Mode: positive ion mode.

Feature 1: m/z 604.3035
(604.2991, 21) C29H42N5O9+ precursor
(489.2311, 83) C24H33N4O7+ (loss of C5H9NO2)
(461.2436, 36)
(441.2365, 38)
(360.1884, 54)
(326.1694, 89)
(262.1245, 18)
(261.1227, 98) C14H17N2O3+
(244.1282, 20) C10H18N3O4+
(233.1268, 97)
(229.1146, 18) C5H17N4O6+
(227.1019, 100) C10H15N2O4+
(197.1293, 50) C10H17N2O2+
(170.1317, 27)
(169.1319, 44)
(136.0743, 40)
(116.0724, 16) C5H10NO2+
(70.0669, 26) C4H8N+
Call: Likely beta-casochemotide-1, CC(C)C(NC(=O)C1CCCN1C(=O)C(N)Cc1ccc(O)cc1)C(=O)NC(CCC(=O)O)C(=O)N1CCCC1C(=O)O or a close isomer (C29H41N5O9, [M+H]+). Class: Polypeptides. (p = 0.72). RT 2.2 min.
Ranked candidates for C29H41N5O9 [M+H]+: beta-casochemotide-1, CC(C)C(NC(=O)C1CCCN1C(=O)C(N)Cc1ccc(O)cc1)C(=O)NC(CCC(=O)O)C(=O)N1CCCC1C(=O)O 0.72 | something else 0.28

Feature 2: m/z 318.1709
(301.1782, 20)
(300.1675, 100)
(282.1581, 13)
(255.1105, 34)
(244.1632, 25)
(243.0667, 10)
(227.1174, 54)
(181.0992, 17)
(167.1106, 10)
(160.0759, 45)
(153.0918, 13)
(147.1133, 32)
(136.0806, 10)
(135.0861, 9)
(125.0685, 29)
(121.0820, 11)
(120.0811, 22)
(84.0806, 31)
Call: Best ion formula, uncertain: C18H24NO4+. A better scan would help confirm this. Some main peaks are unassigned, so the spectrum may be mixed. RT 2.0 min.

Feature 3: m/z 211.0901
(211.0868, 100) C13H11N2O+ precursor
(197.0669, 13)
(196.0618, 37)
(184.0903, 3)
(183.0910, 53) C12H11N2+ (loss of CO)
(182.0869, 4)
(181.0760, 6) C12H9N2+ (loss of CH2O)
(169.0716, 13)
(168.0681, 90)
(166.0690, 2)
(141.0586, 2)
(139.0558, 2)
Call: [M+H]+ of C13H10N2O, probably Pyocyanin, C[n+]1c2ccccc2nc2c([O-])cccc21. Class: Diazanaphthalenes. (p = 0.90). RT 1.7 min.
Ranked candidates for C13H10N2O [M+H]+: Pyocyanin, C[n+]1c2ccccc2nc2c([O-])cccc21 0.90 | something else 0.10

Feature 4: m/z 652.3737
(652.3650, 5) C30H50N7O9+ precursor
(635.3555, 4)
(634.3640, 10)
(419.2316, 5)
(340.2045, 6)
(339.2047, 24)
(322.1769, 10)
(321.1946, 5)
(315.1737, 17)
(314.1719, 100)
(276.1716, 13)
(226.1167, 5)
(217.1171, 26)
(213.1209, 5)
(209.0964, 5) C15H13O+
(208.1087, 8) C10H14N3O2+
(183.1509, 5) C10H19N2O+
(181.0948, 9)
Call: Ion C30H50N7O9+, likely [M+H]+ of C30H49N7O9; structure open. (p = 0.89). RT 2.1 min.
Ranked candidates for C30H49N7O9 [M+H]+: CC(C)CC(NC(=O)C1CCCN1C(=O)C(N)CCC(N)=O)C(=O)N1CCCC1C(=O)N1CCCC1C(=O)NC(C(=O)O)C(C)O (in silico) 0.13 | something else 0.87

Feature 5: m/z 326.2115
(322.1784, 49)
(321.1962, 27)
(293.1962, 26)
(276.1757, 99)
(229.1559, 100) C11H21N2O3+ (loss of C5H7NO)
(215.1367, 50) C10H19N2O3+ (loss of C6H9NO)
(213.1240, 87) C10H17N2O3+ (loss of C6H11NO)
(209.0995, 42)
(208.1087, 54) C10H14N3O2+ (loss of C6H14O2)
(199.1062, 23) C9H15N2O3+ (loss of C7H13NO)
(193.1314, 19)
(184.1512, 22)
(183.1516, 67)
(181.1004, 23) C14H13+ (loss of C2H15N3O4)
(180.1137, 20) C9H14N3O+ (loss of C7H14O3)
(116.0685, 30)
(86.0965, 19) C5H12N+
(70.0660, 81) C4H8N+
Call: Best ion formula, uncertain: C16H28N3O4+. A better scan would help confirm this. (p = 0.65). RT 2.1 min.
Ranked candidates for C16H27N3O4 [M+H]+: Ile-Pro-Pro, CCC(C)C(N)C(=O)N1CCCC1C(=O)N1CCCC1C(=O)O 0.19 | Leu-Pro-Pro, CC(C)CC(N)C(=O)N1CCCC1C(=O)N1CCCC1C(=O)O 0.16 | Pro-Ile-Pro, CCC(C)C(NC(=O)C1CCCN1)C(=O)N1CCCC1C(=O)O 0.05 | Pro-Leu-Pro, CC(C)CC(NC(=O)C1CCCN1)C(=O)N1CCCC1C(=O)O 0.04 | something else 0.56

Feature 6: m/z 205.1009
(188.0721, 15) C11H10NO2+ (loss of NH3)
(170.0607, 22) C11H8NO+ (loss of H2O + NH3)
(159.0889, 12)
(158.0890, 19)
(155.0601, 15) C10H7N2+ (loss of CH6O2)
(147.0634, 9)
(146.0606, 98) C9H8NO+ (loss of C2H5NO)
(144.0816, 44) C10H10N+ (loss of CH3NO2)
(143.0710, 63)
(142.0679, 39)
(132.0818, 18) C9H10N+ (loss of C2H3NO2)
(119.0726, 17)
(118.0659, 68) C8H8N+ (loss of C3H5NO2)
(117.0589, 48)
(116.0501, 8) C8H6N+ (loss of C3H7NO2)
(115.0561, 100) C9H7+ (loss of C2H6N2O2)
(103.0531, 15) C8H7+ (loss of C3H6N2O2)
(74.0220, 9) C2H4NO2+ (loss of C9H9N)
Call: Ion C11H13N2O2+, likely [M+H]+ of C11H12N2O2; structure open. Class: Indoles and derivatives. (p = 0.83). RT 1.6 min.
Ranked candidates for C11H12N2O2 [M+H]+: Tryptophan, NC(Cc1c[nH]c2ccccc12)C(=O)O 0.15 | something else 0.85

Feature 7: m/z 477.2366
(379.1251, 12) C13H23N4O7S+ (loss of C7H14)
(378.1265, 25)
(328.1686, 11)
(263.0662, 13) C4H15N4O7S+
(255.1148, 12)
(244.1008, 13) C11H18NO3S+
(237.1327, 27)
(229.1564, 100)
(214.0521, 21)
(205.0589, 12)
(201.1224, 15) C9H17N2O3+
(197.1319, 12) C15H17+
(168.0609, 15)
(162.0648, 10) C8H8N3O+
(157.0935, 17)
(151.0624, 35) C6H7N4O+
(150.0600, 12) C5H12NO2S+
(110.0728, 17)
Call: Ion C20H37N4O7S+, likely [M+H]+ of C20H36N4O7S; structure open. A better scan would help confirm this. (p = 0.83). RT 2.0 min.
Ranked candidates for C20H36N4O7S [M+H]+: CCC(C)C(NC(=O)C1CCCN1C(=O)C(CCS(C)=O)NC(=O)C(N)C(C)O)C(=O)O (in silico) 0.07 | CC(C)CC(NC(=O)C1CCCN1C(=O)C(CCS(C)=O)NC(=O)C(N)C(C)O)C(=O)O (in silico) 0.03 | something else 0.90

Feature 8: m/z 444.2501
(310.8850, 4)
(245.1348, 14)
(244.1294, 100) C10H18N3O4+
(231.1077, 9) C8H15N4O4+
(230.1139, 22) C9H16N3O4+
(229.1109, 5) C12H13N4O+
(228.1027, 5) C14H14NO2+
(227.1033, 11) C10H15N2O4+
(213.0896, 21)
(185.1671, 12)
(180.0748, 4)
(173.1269, 32)
(169.1350, 5) C9H17N2O+
(147.0753, 49) C5H11N2O3+
(130.0506, 19) C5H8NO3+
(116.0721, 7) C5H10NO2+
(86.0962, 14) C5H12N+
(70.0655, 13) C4H8N+
Call: Ion C19H34N5O7+, likely [M+H]+ of C19H33N5O7; structure open. A better scan would help confirm this. (p = 0.70). RT 1.8 min.

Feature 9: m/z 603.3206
(603.3223, 6)
(475.1672, 3)
(407.1937, 10)
(361.1970, 3)
(360.1945, 6)
(346.1225, 4)
(261.1228, 8) C14H17N2O3+
(246.1377, 3)
(245.1338, 8)
(244.1296, 100) C10H18N3O4+
(233.1305, 9)
(227.1033, 5)
(198.1311, 5)
(197.1308, 16) C15H17+
(169.1300, 11)
(147.0763, 17) C5H11N2O3+
(136.0795, 4)
(70.0626, 2)
Call: Likely CC(C)C(N)C(=O)N1CCCC1C(=O)NC(Cc1ccc(O)cc1)C(=O)N1CCCC1C(=O)NC(CCC(N)=O)C(=O)O or a close isomer (C29H42N6O8, [M+H]+). Class: Polypeptides. (p = 0.76). RT 2.0 min.
Ranked candidates for C29H42N6O8 [M+H]+: CC(C)C(N)C(=O)N1CCCC1C(=O)NC(Cc1ccc(O)cc1)C(=O)N1CCCC1C(=O)NC(CCC(N)=O)C(=O)O 0.76 | something else 0.24

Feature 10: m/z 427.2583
(359.7000, 7)
(323.1078, 8)
(315.1666, 18)
(314.1689, 61) C14H24N3O5+ (loss of C6H11NO)
(292.1380, 10)
(244.1334, 12)
(227.1088, 14) C15H15O2+
(218.1218, 18)
(217.1175, 100) C9H17N2O4+
(215.1360, 15)
(211.1423, 10)
(185.1628, 12) C10H21N2O+
(183.1471, 37) C10H19N2O+
(166.0738, 7)
(136.0730, 9)
(130.0443, 8)
(86.0924, 10)
(70.0677, 11)
Call: Ion C20H35N4O6+, likely [M+H]+ of C20H34N4O6; structure open. A better scan would help confirm this. (p = 0.77). RT 1.9 min.
Ranked candidates for C20H34N4O6 [M+H]+: CCC(C)C(N)C(=O)N1CCCC1C(=O)N1CCCC1C(=O)NC(C(=O)O)C(C)O (in silico) 0.09 | CC(C)CC(N)C(=O)N1CCCC1C(=O)N1CCCC1C(=O)NC(C(=O)O)C(C)O (in silico) 0.05 | something else 0.86

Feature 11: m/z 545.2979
(527.2762, 13) C23H39N6O8+ (loss of H2O)
(351.9083, 9)
(331.1649, 16) C13H23N4O6+
(316.1880, 26)
(303.1784, 9)
(298.1682, 10)
(255.7286, 10)
(231.1125, 15)
(230.1121, 100)
(216.1417, 13)
(215.1409, 87)
(213.0919, 24)
(199.1060, 17)
(195.0771, 12) C9H11N2O3+
(181.0970, 11) C9H13N2O2+
(171.1137, 9) C8H15N2O2+
(158.0969, 9) C11H12N+
(119.0840, 10) C9H11+
Call: Ion C23H41N6O9+, likely [M+H]+ of C23H40N6O9; structure open. A better scan would help confirm this. (p = 0.76). RT 1.8 min.
Ranked candidates for C23H40N6O9 [M+H]+: CC(C)C(NC(=O)C1CCCN1C(=O)C(NC(=O)C(CCC(N)=O)NC(=O)C(N)C(C)O)C(C)O)C(=O)O (in silico) 0.11 | something else 0.89

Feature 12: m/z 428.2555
(314.1747, 15)
(292.2138, 6)
(269.1169, 7)
(246.1265, 11)
(244.1266, 100)
(227.1039, 21)
(218.1215, 9)
(217.1222, 11) C14H17O2+
(215.1287, 6)
(212.1381, 6) C10H18N3O2+
(201.0836, 7)
(198.1264, 7) C14H16N+
(195.1143, 6) C10H15N2O2+
(159.0762, 6) C6H11N2O3+
(157.1435, 6) C7H17N4+
(147.0720, 21)
(126.0555, 7) C6H8NO2+
(70.0676, 12)
Call: Best ion formula, uncertain: C19H34N5O6+. A better scan would help confirm this. (p = 0.73). RT 1.8 min.
Ranked candidates for C19H33N5O6 [M+H]+: CCC(C)C(NC(=O)C(C)N)C(=O)N1CCCC1C(=O)NC(CCC(N)=O)C(=O)O (in silico) 0.08 | CC(C)CC(NC(=O)C(C)N)C(=O)N1CCCC1C(=O)NC(CCC(N)=O)C(=O)O (in silico) 0.05 | something else 0.87

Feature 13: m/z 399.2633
(320.2048, 9)
(283.2088, 8)
(230.1638, 15)
(229.1565, 100)
(214.1211, 10)
(213.1149, 12)
(198.1273, 7) C14H16N+
(193.1435, 8)
(183.1102, 10) C4H15N4O4+
(171.1144, 9) C8H15N2O2+
(162.1060, 12)
(143.1166, 19) C7H15N2O+
(141.0629, 8)
(129.1014, 9) C6H13N2O+
(122.0239, 8) C6H4NO2+
(111.0585, 9)
(98.0556, 8)
(70.0666, 11) C4H8N+
Call: Ion C19H35N4O5+, likely [M+H]+ of C19H34N4O5; structure open. A better scan would help confirm this. (p = 0.70). RT 2.3 min.
Ranked candidates for C19H34N4O5 [M+H]+: CCC(C)C(NC(=O)C1CCCN1C(=O)C(NC(=O)C(C)N)C(C)C)C(=O)O 0.15 | something else 0.85

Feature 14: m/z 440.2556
(328.1773, 6)
(327.1634, 24) C14H23N4O5+ (loss of C6H11NO)
(326.1834, 7)
(325.1917, 6)
(310.1410, 9)
(267.1383, 6)
(230.1201, 14) C14H16NO2+
(229.1553, 25) C11H21N2O3+
(213.0914, 32) C14H13O2+
(212.1039, 100) C9H14N3O3+
(211.1438, 20) C11H19N2O2+
(209.1505, 5) C8H21N2O4+
(196.0593, 42) C9H10NO4+
(195.0768, 15) C9H11N2O3+
(184.1065, 18) C8H14N3O2+
(183.1494, 30) C10H19N2O+
(167.0820, 14) C8H11N2O2+
(97.0733, 5)
Call: Ion C20H34N5O6+, likely [M+H]+ of C20H33N5O6; structure open. A better scan would help confirm this. (p = 0.72). RT 2.0 min.

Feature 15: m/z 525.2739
(523.2115, 6)
(507.2674, 6)
(348.1405, 7)
(326.2089, 6)
(314.1675, 6)
(247.1342, 6) C15H19O3+
(245.1341, 12)
(244.1322, 100) C15H18NO2+
(227.1013, 38)
(226.1206, 10)
(217.1190, 7)
(211.1424, 11)
(197.0695, 6)
(185.1052, 6)
(183.1418, 5)
(156.1079, 6)
(147.0777, 34) C5H11N2O3+
(84.0408, 6)
Call: Best ion formula, uncertain: C23H37N6O8+. A better scan would help confirm this. (p = 0.52). RT 2.2 min.

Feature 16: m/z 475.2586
(397.3400, 11)
(376.1897, 29)
(327.1541, 9) C15H23N2O6+ (loss of C9H12N2)
(279.1348, 22)
(263.1290, 11)
(262.1309, 14)
(261.1257, 100)
(234.1250, 27)
(233.1273, 93) C13H17N2O2+
(229.1535, 16) C11H21N2O3+
(197.1286, 69) C10H17N2O2+
(183.1507, 9) C10H19N2O+
(170.1318, 12)
(169.1295, 46)
(153.1540, 10)
(136.0771, 31) C8H10NO+
(117.0758, 10)
(116.0694, 35)
Call: Ion C24H35N4O6+, likely [M+H]+ of C24H34N4O6; structure open. (p = 0.90). RT 2.3 min.
Ranked candidates for C24H34N4O6 [M+H]+: CC(C)C(N)C(=O)N1CCCC1C(=O)NC(Cc1ccc(O)cc1)C(=O)N1CCCC1C(=O)O (in silico) 0.19 | something else 0.81

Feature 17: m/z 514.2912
(514.2839, 20) C23H40N5O8+ precursor
(415.2271, 48)
(401.1996, 13) C17H29N4O7+ (loss of C6H11NO)
(339.1374, 16)
(304.1460, 12) C7H22N5O8+
(285.1322, 17)
(284.1223, 100)
(269.1632, 12)
(256.1296, 28) C11H18N3O4+
(243.1317, 21)
(230.1609, 16)
(229.1563, 41)
(215.1390, 14) C10H19N2O3+
(198.1273, 14) C14H16N+
(197.1312, 22) C15H17+
(187.0744, 40) C12H11O2+
(159.0782, 24)
(155.0847, 37) C12H11+
Call: Ion C23H40N5O8+, likely [M+H]+ of C23H39N5O8; structure open. A better scan would help confirm this. (p = 0.78). RT 2.3 min.

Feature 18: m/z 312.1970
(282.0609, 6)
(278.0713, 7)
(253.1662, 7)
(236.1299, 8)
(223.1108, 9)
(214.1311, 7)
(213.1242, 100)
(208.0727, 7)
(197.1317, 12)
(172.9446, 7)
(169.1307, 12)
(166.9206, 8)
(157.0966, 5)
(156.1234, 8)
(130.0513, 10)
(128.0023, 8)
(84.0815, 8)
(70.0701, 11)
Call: Best ion formula, uncertain: C20H26NO2+. A better scan would help confirm this. Some main peaks are unassigned, so the spectrum may be mixed. RT 1.7 min.

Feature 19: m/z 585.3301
(585.3249, 33) C26H45N6O9+ precursor
(472.2400, 100)
(468.2358, 30) C22H34N3O8+ (loss of C4H11N3O)
(375.1826, 30)
(357.1770, 44) C15H25N4O6+
(356.1667, 23)
(355.1591, 78)
(339.2026, 25)
(258.1068, 44)
(244.1229, 23) C5H18N5O6+
(230.1212, 20)
(226.1159, 98)
(212.1007, 26)
(211.1381, 36) C6H19N4O4+
(198.1236, 37) C9H16N3O2+
(183.1522, 47)
(167.0859, 19) C13H11+
(118.0845, 35)
Call: Ion C26H45N6O9+, likely [M+H]+ of C26H44N6O9; structure open. A better scan would help confirm this. (p = 0.87). RT 2.2 min.
Ranked candidates for C26H44N6O9 [M+H]+: CCC(C)C(N)C(=O)N1CCCC1C(=O)NC(CCC(N)=O)C(=O)NC(CCC(=O)O)C(=O)NC(C(=O)O)C(C)C (in silico) 0.06 | CC(C)CC(N)C(=O)N1CCCC1C(=O)NC(CCC(N)=O)C(=O)NC(CCC(=O)O)C(=O)NC(C(=O)O)C(C)C (in silico) 0.04 | something else 0.90

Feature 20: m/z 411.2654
(299.1744, 5)
(286.1657, 6) C14H24NO5+ (loss of C6H11N3)
(245.1334, 13)
(244.1301, 43) C10H18N3O4+ (loss of C10H17NO)
(227.1088, 12)
(215.1384, 6) C10H19N2O3+ (loss of C10H16N2O2)
(214.1220, 8) C14H16NO+ (loss of C6H19N3O4)
(213.1257, 100)
(198.1195, 5)
(171.1474, 9) C9H19N2O+
(147.0798, 26) C10H11O+
(140.0725, 5)
(130.0495, 16) C5H8NO3+
(116.0708, 11) C5H10NO2+
(115.0841, 5)
(84.0407, 5)
(72.0773, 6)
(70.0647, 10) C4H8N+
Call: Best ion formula, uncertain: C20H35N4O5+. A better scan would help confirm this. (p = 0.66). RT 1.9 min.
Ranked candidates for C20H34N4O5 [M+H]+: CC(C)C(N)C(=O)NC(C(=O)N1CCCC1C(=O)N1CCCC1C(=O)O)C(C)C 0.38 | something else 0.62

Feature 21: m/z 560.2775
(560.2762, 3) C27H38N5O8+ precursor
(413.2128, 3)
(392.1812, 10)
(366.1734, 2)
(316.1639, 3)
(263.1422, 4)
(246.1163, 5)
(245.1146, 100)
(218.1335, 3)
(217.1302, 5) C8H17N4O3+
(214.1304, 2)
(170.1014, 2)
(169.0980, 23) C8H13N2O2+
(141.1014, 11) C7H13N2O+
(120.0826, 10) C8H10N+
(70.0665, 4) C4H8N+
Call: Likely CC(N)C(=O)N1CCCC1C(=O)NC(Cc1ccccc1)C(=O)N1CCCC1C(=O)NC(CCC(=O)O)C(=O)O or a close isomer (C27H37N5O8, [M+H]+). Class: Polypeptides. (p = 0.76). RT 2.3 min.
Ranked candidates for C27H37N5O8 [M+H]+: CC(N)C(=O)N1CCCC1C(=O)NC(Cc1ccccc1)C(=O)N1CCCC1C(=O)NC(CCC(=O)O)C(=O)O 0.76 | something else 0.24

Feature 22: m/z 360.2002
(312.1862, 2)
(263.1426, 3)
(247.1130, 2)
(230.1617, 14)
(229.1560, 100) C11H21N2O3+ (loss of C5H9NOS)
(183.1506, 12) C10H19N2O+ (loss of C6H11NO3S)
(181.0990, 4)
(120.0837, 4)
(104.0519, 11) C4H10NS+
(70.0641, 7) C4H8N+
Call: Best ion formula, uncertain: C16H30N3O4S+. A better scan would help confirm this. (p = 0.59). RT 2.3 min.
Ranked candidates for C16H29N3O4S [M+H]+: Met-Pro-Ile, CCC(C)C(NC(=O)C1CCCN1C(=O)C(N)CCSC)C(=O)O 0.17 | CSCCC(N)C(=O)N1CCC(C(=O)NC(C(=O)O)C(C)C)CC1 0.08 | Met-Pro-Leu, CSCCC(N)C(=O)N1CCCC1C(=O)NC(CC(C)C)C(=O)O 0.06 | Ile-Pro-Met, CCC(C)C(N)C(=O)N1CCCC1C(=O)NC(CCSC)C(=O)O 0.03 | something else 0.66

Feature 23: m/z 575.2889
(429.2118, 8)
(428.2177, 100)
(342.1834, 9)
(331.1626, 49)
(323.1721, 12)
(314.1450, 7) C12H20N5O5+
(313.1431, 8)
(305.1585, 7)
(245.1289, 50) C14H17N2O2+
(234.1097, 13)
(227.1246, 7)
(226.1234, 29) C15H16NO+
(218.1310, 11)
(217.1331, 83) C13H17N2O+
(216.0958, 16)
(198.1233, 13) C9H16N3O2+
(195.1158, 9) C15H15+
(120.0817, 30) C8H10N+
Call: [M+H]+ of C27H38N6O8; a weak lead is NC(=O)CCC(NC(=O)C1CCCN1C(=O)C1CCCN1C(=O)C(N)Cc1ccccc1)C(=O)NC(CO)C(=O)O or something close to it. Class: Polypeptides. A better scan would help confirm this. (p = 0.63). RT 2.3 min.
Ranked candidates for C27H38N6O8 [M+H]+: NC(=O)CCC(NC(=O)C1CCCN1C(=O)C1CCCN1C(=O)C(N)Cc1ccccc1)C(=O)NC(CO)C(=O)O 0.63 | something else 0.37

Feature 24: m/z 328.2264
(322.1876, 14)
(276.1615, 10)
(230.1646, 17) C14H20N3+ (loss of C2H10O4)
(229.1549, 100) C11H21N2O3+ (loss of C5H9NO)
(215.1371, 78) C10H19N2O3+ (loss of C6H11NO)
(214.1389, 10)
(213.1187, 9)
(208.1089, 23)
(183.1487, 27) C10H19N2O+ (loss of C6H11NO3)
(181.0965, 13) C9H13N2O2+ (loss of C7H17NO2)
(180.1140, 12) C9H14N3O+ (loss of C7H16O3)
(147.0987, 10)
(116.0686, 11)
(107.0511, 9)
(86.0972, 27) C5H12N+
(72.0826, 10) C4H10N+
(71.0581, 9)
(70.0650, 36) C4H8N+
Call: Best ion formula, uncertain: C16H30N3O4+. A better scan would help confirm this. (p = 0.87). RT 2.1 min.
Ranked candidates for C16H29N3O4 [M+H]+: Ile-Pro-Val, CCC(C)C(N)C(=O)N1CCCC1C(=O)NC(C(=O)O)C(C)C 0.18 | CCC(C)C(NC(=O)C1CCCN1C(=O)C(N)C(C)C)C(=O)O 0.08 | Diprotin B, CC(C)CC(NC(=O)C1CCCN1C(=O)C(N)C(C)C)C(=O)O 0.04 | something else 0.70

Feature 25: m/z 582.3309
(582.3246, 60) C26H44N7O8+ precursor
(536.3187, 13) C25H42N7O6+ (loss of CH2O2)
(465.2396, 18) C22H33N4O7+ (loss of C4H11N3O)
(368.1856, 23)
(351.1572, 20) C17H23N2O6+
(343.2316, 13)
(329.1393, 12)
(324.1166, 11)
(323.1763, 18)
(245.1377, 12)
(239.1468, 18)
(216.1421, 24)
(215.1412, 100)
(181.1234, 11) C11H17O2+
(169.1517, 14)
(167.0794, 17)
(164.0835, 12)
(129.1010, 41)
Call: Ion C26H44N7O8+, likely [M+H]+ of C26H43N7O8; structure open. Class: Polypeptides. A better scan would help confirm this. (p = 0.86). RT 1.7 min.
Ranked candidates for C26H43N7O8 [M+H]+: CC(C)C(NC(=O)C1CCCN1C(=O)C(CCCCN)NC(=O)C(CCC(N)=O)NC(=O)C1CCC(=O)N1)C(=O)O (in silico) 0.14 | something else 0.86

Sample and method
Species: Pseudomonas aeruginosa
Mass spectrometer: microTOF LC
Run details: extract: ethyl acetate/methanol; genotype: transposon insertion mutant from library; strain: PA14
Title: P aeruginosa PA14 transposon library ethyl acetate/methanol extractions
